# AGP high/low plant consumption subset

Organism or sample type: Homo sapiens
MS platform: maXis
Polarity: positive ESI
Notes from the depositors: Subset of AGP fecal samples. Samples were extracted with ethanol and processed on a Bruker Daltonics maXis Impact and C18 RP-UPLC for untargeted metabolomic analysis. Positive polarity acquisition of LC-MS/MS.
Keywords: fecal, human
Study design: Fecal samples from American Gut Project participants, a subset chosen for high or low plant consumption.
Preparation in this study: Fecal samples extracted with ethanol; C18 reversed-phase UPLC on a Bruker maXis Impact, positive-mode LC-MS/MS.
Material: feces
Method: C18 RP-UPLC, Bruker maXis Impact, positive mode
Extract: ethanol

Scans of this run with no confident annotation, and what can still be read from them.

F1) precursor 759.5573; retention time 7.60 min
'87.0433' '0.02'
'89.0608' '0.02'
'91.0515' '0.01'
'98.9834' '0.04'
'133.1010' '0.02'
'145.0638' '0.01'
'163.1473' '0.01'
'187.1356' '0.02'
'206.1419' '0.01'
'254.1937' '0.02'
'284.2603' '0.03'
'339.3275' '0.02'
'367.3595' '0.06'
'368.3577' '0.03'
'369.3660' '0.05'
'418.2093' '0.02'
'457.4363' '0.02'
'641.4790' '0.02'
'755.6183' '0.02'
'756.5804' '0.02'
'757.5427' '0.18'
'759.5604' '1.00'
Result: Low-mass fragments fit 163.1473 C12H19+, 133.1010 C10H13+, 87.0433 C4H7O2+.

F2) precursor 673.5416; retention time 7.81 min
'95.0860' '0.10' [C7H11+]
'97.1022' '0.05'
'133.0997' '0.05'
'135.1197' '0.06'
'141.1271' '0.16' [C9H17O+]
'147.1109' '0.04'
'149.1276' '0.06'
'165.1630' '0.04' [C12H21+]
'205.1867' '0.04'
'230.1334' '0.05'
'244.2198' '0.06'
'281.2401' '0.06'
'283.2639' '0.35'
'299.2581' '1.00' [C18H35O3+]
'300.2511' '0.07'
'311.2885' '0.09'
'356.2631' '0.05'
'357.2803' '0.60'
'358.2826' '0.09'
'374.2371' '0.04'
'383.2983' '0.05'
'671.5057' '0.31'
Result: [M+H]+ of C42H72O6; a weak lead is CCCCCCCCC=CCCCCCCCC(=O)OC1CCC2(C)C(C1)CC(O)C1C2CC(O)C2(C)C(C(C)CCC(=O)O)CCC12 or something close to it. This scan alone may not settle the call. (p = 0.52)

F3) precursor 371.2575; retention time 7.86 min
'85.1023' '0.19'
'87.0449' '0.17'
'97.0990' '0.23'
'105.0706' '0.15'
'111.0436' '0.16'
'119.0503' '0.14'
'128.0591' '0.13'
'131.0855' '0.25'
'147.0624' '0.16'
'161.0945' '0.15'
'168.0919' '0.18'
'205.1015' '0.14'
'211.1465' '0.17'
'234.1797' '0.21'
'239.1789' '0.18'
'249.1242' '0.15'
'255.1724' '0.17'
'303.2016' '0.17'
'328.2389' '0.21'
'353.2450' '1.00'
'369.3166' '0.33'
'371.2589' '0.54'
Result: Ion formula probably C24H35O3+.
